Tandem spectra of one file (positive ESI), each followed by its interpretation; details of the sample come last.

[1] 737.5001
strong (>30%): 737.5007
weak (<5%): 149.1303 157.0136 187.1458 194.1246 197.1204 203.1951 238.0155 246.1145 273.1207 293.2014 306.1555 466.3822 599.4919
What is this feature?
Tentative composition C36H74NaO13+. This ion alone may not settle the call. It comes off at 6.4 min.

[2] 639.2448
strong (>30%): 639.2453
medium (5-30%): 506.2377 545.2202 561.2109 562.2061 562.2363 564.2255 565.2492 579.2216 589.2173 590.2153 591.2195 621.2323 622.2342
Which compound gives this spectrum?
Tentative composition C35H35N4O8+. It comes off at 6.7 min.

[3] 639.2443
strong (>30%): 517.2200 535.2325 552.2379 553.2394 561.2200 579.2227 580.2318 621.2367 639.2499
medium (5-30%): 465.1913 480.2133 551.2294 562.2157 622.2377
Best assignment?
Ranked ion formulas (unconfirmed): C35H35N4O8+ (score 0.25, explains 92%). Precursor loses C2H4O2 to 579.2227. It comes off at 6.8 min.

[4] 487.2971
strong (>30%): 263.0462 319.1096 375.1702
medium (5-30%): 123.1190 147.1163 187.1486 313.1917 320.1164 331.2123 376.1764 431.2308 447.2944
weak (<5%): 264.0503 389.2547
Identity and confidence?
Likely formula C29H43O4P ([M+H]+, ion C29H44O4P+). This scan alone may not settle the call. It comes off at 6.8 min.
Chance of each structure for C29H43O4P [M+H]+: CC(C)(C)c1cc2c(c(C(C)(C)C)c1)OP(=O)(O)Oc1c(cc(C(C)(C)C)cc1C(C)(C)C)C2: 16%; other: 84%

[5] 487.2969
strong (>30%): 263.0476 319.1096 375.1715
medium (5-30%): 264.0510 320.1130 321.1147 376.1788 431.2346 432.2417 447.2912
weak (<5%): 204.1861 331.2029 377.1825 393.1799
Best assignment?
Tentatively CC(C)(C)c1cc2c(c(C(C)(C)C)c1)OP(=O)(O)Oc1c(cc(C(C)(C)C)cc1C(C)(C)C)C2 (C29H43O4P, [M+H]+). It comes off at 6.8 min.
Chance of each structure for C29H43O4P [M+H]+: CC(C)(C)c1cc2c(c(C(C)(C)C)c1)OP(=O)(O)Oc1c(cc(C(C)(C)C)cc1C(C)(C)C)C2: 56%; other: 44%

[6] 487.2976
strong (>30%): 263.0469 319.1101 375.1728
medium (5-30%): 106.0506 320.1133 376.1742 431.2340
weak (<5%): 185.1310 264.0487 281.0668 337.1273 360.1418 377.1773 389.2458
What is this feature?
Tentatively CC(C)(C)c1cc2c(c(C(C)(C)C)c1)OP(=O)(O)Oc1c(cc(C(C)(C)C)cc1C(C)(C)C)C2 (C29H43O4P, [M+H]+). It comes off at 6.8 min.
Chance of each structure for C29H43O4P [M+H]+: CC(C)(C)c1cc2c(c(C(C)(C)C)c1)OP(=O)(O)Oc1c(cc(C(C)(C)C)cc1C(C)(C)C)C2: 55%; other: 45%

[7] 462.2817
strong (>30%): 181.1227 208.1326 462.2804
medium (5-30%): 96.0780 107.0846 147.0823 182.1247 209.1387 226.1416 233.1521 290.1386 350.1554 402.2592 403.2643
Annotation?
Tentative composition C24H41NNaO6+. It comes off at 6.8 min.

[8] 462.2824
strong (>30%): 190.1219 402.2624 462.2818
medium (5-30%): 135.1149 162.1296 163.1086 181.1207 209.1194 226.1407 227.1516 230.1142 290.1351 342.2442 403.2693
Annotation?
Likely formula C24H41NO6 ([M+Na]+, ion C24H41NNaO6+). It comes off at 6.9 min.

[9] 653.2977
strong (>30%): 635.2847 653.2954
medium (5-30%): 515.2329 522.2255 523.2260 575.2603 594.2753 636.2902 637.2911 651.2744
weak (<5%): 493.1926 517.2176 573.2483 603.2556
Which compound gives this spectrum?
Tentative composition C37H41N4O7+. It comes off at 7.3 min.
Chance of each structure for C37H40N4O7 [M+H]+: Haplophytine, COc1c(C23CCN(C)C4(CCC(=O)N4c4c(O)cccc42)C3=O)cc2c(c1OC)N(C)C1C=CC34CCCN5CCC21C53OC(=O)C4: 21%; other: 79%

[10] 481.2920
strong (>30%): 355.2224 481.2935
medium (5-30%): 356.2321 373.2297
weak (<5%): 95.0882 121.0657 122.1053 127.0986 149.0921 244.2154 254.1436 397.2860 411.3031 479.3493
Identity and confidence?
Likely formula C28H42O5 ([M+Na]+, ion C28H42NaO5+). This scan alone may not settle the call. It comes off at 7.3 min.
Chance of each structure for C28H42O5 [M+Na]+: Chaxine B, CC(C)C(C)C=CC(C)C1CCC2C(=CC(=O)OC3(C)CCC(O)CC3=O)C(=O)CCC21C: 30%; CC(C)C(C)C=CC(C)C1CCC2C(=CC(=O)OC3CCC(C)(O)C(=O)C3)C(=O)CCC21C: 3%; other: 67%

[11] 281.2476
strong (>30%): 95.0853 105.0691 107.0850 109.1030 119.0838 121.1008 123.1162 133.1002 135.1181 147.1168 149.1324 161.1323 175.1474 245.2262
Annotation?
Ion formula C18H33O2+; adduct and structure open. This scan alone may not settle the call. It comes off at 7.4 min.

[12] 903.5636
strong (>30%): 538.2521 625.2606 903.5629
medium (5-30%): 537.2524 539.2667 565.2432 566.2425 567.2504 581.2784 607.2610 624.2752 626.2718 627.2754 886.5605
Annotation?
Likely formula C55H74N4O7 ([M+H]+, ion C55H75N4O7+). This scan alone may not settle the call. It comes off at 7.5 min.
Chance of each structure for C55H74N4O7 [M+H]+: C=Cc1c(C)c2cc3nc(c4c5nc(cc6[nH]c(cc1[nH]2)c(C)c6CC)C(C)=C5C(=O)OC4(O)C(=O)OC)C(CCC(=O)OCC=C(C)CCCC(C)CCCC(C)CCCC(C)C)C3C: 38%; other: 62%

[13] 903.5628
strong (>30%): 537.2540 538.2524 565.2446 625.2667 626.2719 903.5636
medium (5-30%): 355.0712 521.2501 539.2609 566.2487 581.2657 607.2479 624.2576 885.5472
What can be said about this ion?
Likely formula C55H74N4O7 ([M+H]+, ion C55H75N4O7+). This scan alone may not settle the call. It comes off at 7.5 min.
Chance of each structure for C55H74N4O7 [M+H]+: C=Cc1c(C)c2cc3nc(c4c5nc(cc6[nH]c(cc1[nH]2)c(C)c6CC)C(C)=C5C(=O)OC4(O)C(=O)OC)C(CCC(=O)OCC=C(C)CCCC(C)CCCC(C)CCCC(C)C)C3C: 38%; other: 62%

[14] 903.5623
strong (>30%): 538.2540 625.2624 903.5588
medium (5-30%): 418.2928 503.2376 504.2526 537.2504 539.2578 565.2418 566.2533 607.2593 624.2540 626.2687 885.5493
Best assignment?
Likely formula C55H74N4O7 ([M+H]+, ion C55H75N4O7+). This scan alone may not settle the call. It comes off at 7.6 min.
Chance of each structure for C55H74N4O7 [M+H]+: C=Cc1c(C)c2cc3nc(c4c5nc(cc6[nH]c(cc1[nH]2)c(C)c6CC)C(C)=C5C(=O)OC4(O)C(=O)OC)C(CCC(=O)OCC=C(C)CCCC(C)CCCC(C)CCCC(C)C)C3C: 38%; other: 62%

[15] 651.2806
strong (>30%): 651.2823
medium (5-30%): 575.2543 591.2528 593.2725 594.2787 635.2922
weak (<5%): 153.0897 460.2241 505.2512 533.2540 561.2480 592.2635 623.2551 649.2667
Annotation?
Tentative composition C37H39N4O7+. Class: Tetrapyrroles and derivatives. It comes off at 7.6 min.

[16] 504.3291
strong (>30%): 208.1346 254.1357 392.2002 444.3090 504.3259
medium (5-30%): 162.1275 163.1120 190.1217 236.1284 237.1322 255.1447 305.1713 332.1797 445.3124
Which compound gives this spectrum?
Precursor loses C2H4O2 to 444.3090. Low-mass fragments fit 163.1120 C11H15O+, 162.1275 C11H16N+. It comes off at 7.6 min.

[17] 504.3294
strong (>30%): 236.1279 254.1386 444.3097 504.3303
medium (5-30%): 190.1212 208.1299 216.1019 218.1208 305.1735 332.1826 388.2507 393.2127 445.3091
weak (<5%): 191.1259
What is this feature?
Tentative composition C27H47NNaO6+. It comes off at 7.6 min.

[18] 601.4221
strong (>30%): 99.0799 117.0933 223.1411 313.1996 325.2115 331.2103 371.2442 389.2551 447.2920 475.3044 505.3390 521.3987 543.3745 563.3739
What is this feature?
Tentative composition C40H57O4+. This scan alone may not settle the call. Some main peaks are unassigned, so the spectrum may be mixed. It comes off at 7.7 min.

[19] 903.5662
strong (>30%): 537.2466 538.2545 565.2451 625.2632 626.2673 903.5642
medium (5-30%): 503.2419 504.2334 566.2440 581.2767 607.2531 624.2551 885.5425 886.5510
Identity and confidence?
Tentative composition C55H75N4O7+. This scan alone may not settle the call. It comes off at 7.7 min.
Chance of each structure for C55H74N4O7 [M+H]+: C=Cc1c(C)c2cc3nc(c4c5nc(cc6[nH]c(cc1[nH]2)c(C)c6CC)C(C)=C5C(=O)OC4(O)C(=O)OC)C(CCC(=O)OCC=C(C)CCCC(C)CCCC(C)CCCC(C)C)C3C: 8%; C=Cc1c(C)c2cc3nc(c4c5nc(cc6[nH]c(cc1[nH]2)c(C)c6CC)C(C)=C5C1(O)OOC41C(=O)OC)C(CCC(=O)OCC=C(C)CCCC(C)CCCC(C)CCCC(C)C)C3C: 5%; other: 87%

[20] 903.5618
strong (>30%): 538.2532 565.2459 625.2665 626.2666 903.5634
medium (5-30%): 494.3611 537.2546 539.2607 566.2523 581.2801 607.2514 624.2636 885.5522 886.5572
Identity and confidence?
Tentative composition C55H75N4O7+. This scan alone may not settle the call. It comes off at 7.8 min.
Chance of each structure for C55H74N4O7 [M+H]+: C=Cc1c(C)c2cc3nc(c4c5nc(cc6[nH]c(cc1[nH]2)c(C)c6CC)C(C)=C5C(=O)OC4(O)C(=O)OC)C(CCC(=O)OCC=C(C)CCCC(C)CCCC(C)CCCC(C)C)C3C: 10%; C=Cc1c(C)c2cc3nc(c4c5nc(cc6[nH]c(cc1[nH]2)c(C)c6CC)C(C)=C5C1(O)OOC41C(=O)OC)C(CCC(=O)OCC=C(C)CCCC(C)CCCC(C)CCCC(C)C)C3C: 5%; other: 85%

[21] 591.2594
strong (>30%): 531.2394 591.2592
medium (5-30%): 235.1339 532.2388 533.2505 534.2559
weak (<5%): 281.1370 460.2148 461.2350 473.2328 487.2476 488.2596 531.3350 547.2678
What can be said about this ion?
Likely formula C35H34N4O5 ([M+H]+, ion C35H35N4O5+). This scan alone may not settle the call. It comes off at 7.8 min.

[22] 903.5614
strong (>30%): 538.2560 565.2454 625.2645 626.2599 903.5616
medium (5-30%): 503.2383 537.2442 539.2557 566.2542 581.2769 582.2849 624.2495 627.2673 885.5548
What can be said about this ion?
Tentative composition C55H75N4O7+. This scan alone may not settle the call. It comes off at 7.8 min.
Chance of each structure for C55H74N4O7 [M+H]+: C=Cc1c(C)c2cc3nc(c4c5nc(cc6[nH]c(cc1[nH]2)c(C)c6CC)C(C)=C5C(=O)OC4(O)C(=O)OC)C(CCC(=O)OCC=C(C)CCCC(C)CCCC(C)CCCC(C)C)C3C: 10%; C=Cc1c(C)c2cc3nc(c4c5nc(cc6[nH]c(cc1[nH]2)c(C)c6CC)C(C)=C5C1(O)OOC41C(=O)OC)C(CCC(=O)OCC=C(C)CCCC(C)CCCC(C)CCCC(C)C)C3C: 5%; other: 85%

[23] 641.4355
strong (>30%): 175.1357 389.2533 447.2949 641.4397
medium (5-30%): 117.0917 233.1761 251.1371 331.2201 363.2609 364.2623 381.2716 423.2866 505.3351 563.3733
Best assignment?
Low-mass fragments fit 117.0917 C6H13O2+. It comes off at 7.8 min.

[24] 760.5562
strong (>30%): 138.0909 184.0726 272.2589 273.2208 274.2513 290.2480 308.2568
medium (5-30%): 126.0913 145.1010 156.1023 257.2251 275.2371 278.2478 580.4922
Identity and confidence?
Precursor loses C6H12O6 to 580.4922. Low-mass fragments fit 156.1023 C8H14NO2+, 145.1010 C11H13+, 126.0913 C7H12NO+. It comes off at 7.9 min.

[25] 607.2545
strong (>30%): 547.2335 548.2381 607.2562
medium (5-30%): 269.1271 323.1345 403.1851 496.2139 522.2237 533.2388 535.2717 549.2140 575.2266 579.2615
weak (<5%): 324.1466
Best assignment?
Tentative composition C35H35N4O6+. It comes off at 7.9 min.

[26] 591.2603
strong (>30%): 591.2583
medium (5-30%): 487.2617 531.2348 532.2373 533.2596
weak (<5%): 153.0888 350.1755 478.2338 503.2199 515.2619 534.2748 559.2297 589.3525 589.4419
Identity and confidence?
Tentative composition C35H35N4O5+. This scan alone may not settle the call. It comes off at 8.0 min.

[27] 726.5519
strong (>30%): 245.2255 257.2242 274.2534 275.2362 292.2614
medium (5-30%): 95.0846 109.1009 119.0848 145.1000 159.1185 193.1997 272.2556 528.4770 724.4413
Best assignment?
Likely formula C41H75NO9 ([M+H]+, ion C41H76NO9+). It comes off at 8.0 min.

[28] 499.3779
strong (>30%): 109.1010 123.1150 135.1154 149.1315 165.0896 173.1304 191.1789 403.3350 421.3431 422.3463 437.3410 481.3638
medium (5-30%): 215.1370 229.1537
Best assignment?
Ion formula C32H51O4+; adduct and structure open. It comes off at 8.1 min.

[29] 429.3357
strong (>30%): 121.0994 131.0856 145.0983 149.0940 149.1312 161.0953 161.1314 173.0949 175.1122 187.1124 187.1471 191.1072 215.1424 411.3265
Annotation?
Likely formula C28H44O3 ([M+H]+, ion C28H45O3+). Class: Steroids and steroid derivatives. It comes off at 8.1 min.
Chance of each structure for C28H44O3 [M+H]+: Ergosterol peroxide, CC(C)C(C)C=CC(C)C1CCC2C1(C)CCC1C23C=CC2(CC(O)CCC12C)OO3: 30%; CC(C)CC=CC(C)C1CCC2C1(C)CCC1C23C=CC2(CC(C)(O)CCC12C)OO3: 9%; CC(C)C(C)C=CC(C)C1CCC2(C)C1CCC1C3(C)CCC(O)CC34C=CC12OO4: 4%; other: 57%

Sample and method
Organism or sample type: Atta texana
Mass spectrometer: maXis
Run details: method: C18 reversed phase LC, maXis Q-TOF, ESI positive; setting: fungus garden layer B; extract: dichloromethane-methanol (2:1); material: fungus garden
Data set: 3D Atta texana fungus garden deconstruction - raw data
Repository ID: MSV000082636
